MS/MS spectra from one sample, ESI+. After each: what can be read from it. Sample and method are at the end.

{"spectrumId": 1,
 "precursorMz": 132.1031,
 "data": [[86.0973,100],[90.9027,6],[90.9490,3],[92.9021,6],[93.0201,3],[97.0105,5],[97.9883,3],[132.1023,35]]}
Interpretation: Likely formula C6H13NO2 ([M+H]+, ion C6H14NO2+). Likely class: Carboxylic acids and derivatives. This scan alone may not settle the call. tR 301 s.
Possible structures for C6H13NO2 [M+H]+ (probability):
- Isoleucine, CCC(C)C(N)C(=O)O, p=27%
- Leucine, CC(C)CC(N)C(=O)O, p=4%
- not listed, p=69%
Assigned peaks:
- 86.0973 C5H12N+ loss of CH2O2
- 132.1023 C6H14NO2+ precursor

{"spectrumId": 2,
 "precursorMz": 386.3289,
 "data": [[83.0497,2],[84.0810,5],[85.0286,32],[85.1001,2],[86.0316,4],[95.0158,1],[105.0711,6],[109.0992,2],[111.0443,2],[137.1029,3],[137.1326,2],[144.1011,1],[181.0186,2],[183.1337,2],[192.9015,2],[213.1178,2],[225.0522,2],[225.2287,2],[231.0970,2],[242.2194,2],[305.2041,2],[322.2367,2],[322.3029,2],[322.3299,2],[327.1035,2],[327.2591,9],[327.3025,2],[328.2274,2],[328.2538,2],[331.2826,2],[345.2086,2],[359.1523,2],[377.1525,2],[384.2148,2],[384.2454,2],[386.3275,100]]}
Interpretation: Tentative composition C22H44NO4+. Likely class: Fatty Acyls. tR 301 s.
Assigned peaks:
- 83.0497 C5H7O+
- 84.0810 C5H10N+
- 85.0286 C4H5O2+
- 105.0711 C8H9+
- 111.0443 C6H7O2+
- 137.1326 C10H17+
- 386.3275 C22H44NO4+ precursor

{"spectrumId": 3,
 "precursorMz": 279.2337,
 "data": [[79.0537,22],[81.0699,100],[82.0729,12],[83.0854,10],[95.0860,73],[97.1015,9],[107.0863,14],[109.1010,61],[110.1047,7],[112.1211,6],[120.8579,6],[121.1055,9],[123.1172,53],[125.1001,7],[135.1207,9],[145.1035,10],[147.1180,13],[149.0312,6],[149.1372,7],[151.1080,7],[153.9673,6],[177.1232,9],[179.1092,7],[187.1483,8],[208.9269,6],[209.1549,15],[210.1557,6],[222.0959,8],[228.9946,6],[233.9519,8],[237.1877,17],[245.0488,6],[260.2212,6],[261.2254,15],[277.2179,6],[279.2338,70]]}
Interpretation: Probably FA 18:3, C18H30O2, as [M+H]+. tR 308 s.
Assigned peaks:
- 79.0537 C6H7+
- 81.0699 C6H9+ loss of C12H22O2
- 83.0854 C6H11+ loss of C12H20O2
- 95.0860 C7H11+ loss of C11H20O2
- 97.1015 C7H13+ loss of C11H18O2
- 107.0863 C8H11+ loss of C10H20O2
- 109.1010 C8H13+ loss of C10H18O2
- 123.1172 C9H15+ loss of C9H16O2
- 147.1180 C11H15+ loss of C7H16O2
- 209.1549 C13H21O2+ loss of C5H10
- 237.1877 C15H25O2+ loss of C3H6
- 279.2338 C18H31O2+ precursor

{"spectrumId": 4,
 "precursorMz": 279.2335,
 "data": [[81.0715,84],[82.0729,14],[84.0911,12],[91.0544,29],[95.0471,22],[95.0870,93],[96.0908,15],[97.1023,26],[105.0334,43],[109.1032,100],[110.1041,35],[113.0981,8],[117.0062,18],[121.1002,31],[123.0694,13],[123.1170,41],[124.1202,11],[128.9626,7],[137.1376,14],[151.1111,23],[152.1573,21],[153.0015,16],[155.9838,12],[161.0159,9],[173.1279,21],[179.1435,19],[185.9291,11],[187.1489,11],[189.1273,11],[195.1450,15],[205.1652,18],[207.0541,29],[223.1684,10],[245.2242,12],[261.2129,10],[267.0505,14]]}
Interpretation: Fragments with one fitting formula: 97.1023 C7H13+, 95.0870 C7H11+, 91.0544 C7H7+, 81.0715 C6H9+. Possible markers: 91.0544 (benzyl or tropylium). tR 311 s.

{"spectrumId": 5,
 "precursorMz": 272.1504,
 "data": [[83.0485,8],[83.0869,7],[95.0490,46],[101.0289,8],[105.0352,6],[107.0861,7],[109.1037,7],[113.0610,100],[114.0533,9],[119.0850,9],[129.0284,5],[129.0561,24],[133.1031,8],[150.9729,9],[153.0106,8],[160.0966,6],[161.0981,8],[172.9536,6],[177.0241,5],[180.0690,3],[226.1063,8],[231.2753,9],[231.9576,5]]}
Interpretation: Tentative composition C13H22NO5+. This scan alone may not settle the call. tR 315 s.
Assigned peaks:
- 83.0869 C6H11+ loss of C7H11NO5
- 95.0490 C6H7O+ loss of C7H15NO4
- 105.0352 C7H5O+ loss of C6H17NO4
- 107.0861 C8H11+ loss of C5H11NO5
- 113.0610 C6H9O2+ loss of C7H13NO3
- 129.0561 C6H9O3+ loss of C7H13NO2
- 133.1031 C10H13+ loss of C3H9NO5
- 161.0981 C11H13O+ loss of C2H9NO4

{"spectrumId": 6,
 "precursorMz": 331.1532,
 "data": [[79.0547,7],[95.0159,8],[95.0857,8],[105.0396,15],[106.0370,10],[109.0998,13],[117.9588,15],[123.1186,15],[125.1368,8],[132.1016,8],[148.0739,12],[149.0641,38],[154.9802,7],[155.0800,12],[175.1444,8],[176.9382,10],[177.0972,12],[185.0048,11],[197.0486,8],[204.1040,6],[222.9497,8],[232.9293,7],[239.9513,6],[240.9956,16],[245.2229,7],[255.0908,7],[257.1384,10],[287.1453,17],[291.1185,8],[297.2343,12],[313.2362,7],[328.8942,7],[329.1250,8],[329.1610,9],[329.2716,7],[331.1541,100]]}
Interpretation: Tentative composition C17H24NaO5+. This scan alone may not settle the call. tR 315 s.

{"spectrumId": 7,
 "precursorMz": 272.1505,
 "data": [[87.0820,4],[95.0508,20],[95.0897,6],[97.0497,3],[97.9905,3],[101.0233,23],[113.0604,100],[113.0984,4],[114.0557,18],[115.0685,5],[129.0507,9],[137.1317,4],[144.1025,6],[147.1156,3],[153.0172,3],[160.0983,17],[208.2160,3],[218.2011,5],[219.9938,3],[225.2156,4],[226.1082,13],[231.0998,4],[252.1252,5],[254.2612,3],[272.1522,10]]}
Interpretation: Tentative composition C13H22NO5+. tR 315 s.
Assigned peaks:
- 87.0820 C5H11O+ loss of C8H11NO4
- 95.0508 C6H7O+ loss of C7H15NO4
- 101.0233 C4H5O3+ loss of C9H17NO2
- 113.0604 C6H9O2+ loss of C7H13NO3
- 114.0557 C5H8NO2+ loss of C8H14O3
- 144.1025 C7H14NO2+ loss of C6H8O3
- 160.0983 C7H14NO3+ loss of C6H8O2
- 226.1082 C11H16NO4+ loss of C2H6O
- 272.1522 C13H22NO5+ precursor

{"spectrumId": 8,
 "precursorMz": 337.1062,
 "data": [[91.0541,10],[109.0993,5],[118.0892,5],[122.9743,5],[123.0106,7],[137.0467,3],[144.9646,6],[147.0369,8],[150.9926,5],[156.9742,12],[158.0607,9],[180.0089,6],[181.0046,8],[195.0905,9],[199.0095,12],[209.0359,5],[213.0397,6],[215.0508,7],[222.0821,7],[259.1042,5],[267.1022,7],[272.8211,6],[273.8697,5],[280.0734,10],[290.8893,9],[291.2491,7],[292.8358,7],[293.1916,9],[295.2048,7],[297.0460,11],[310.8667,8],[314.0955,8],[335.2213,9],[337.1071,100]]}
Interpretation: The ion is C18H18NaO5+. Another ion of the same compound would help confirm this. tR 316 s.

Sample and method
Species: Homo sapiens
Acquired on: maXis
Study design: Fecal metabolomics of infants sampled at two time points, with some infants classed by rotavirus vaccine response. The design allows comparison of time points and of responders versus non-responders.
Recent antibiotic use: <1 week
Material: stool
Extract: ethanol extraction
Clinical group: rotavirus vaccine responder
Data set: CMI - UVA Fecal Metabolomics 10.11.2018
Keywords: CMI, GNPS, Fecal, Metabolomics
Repository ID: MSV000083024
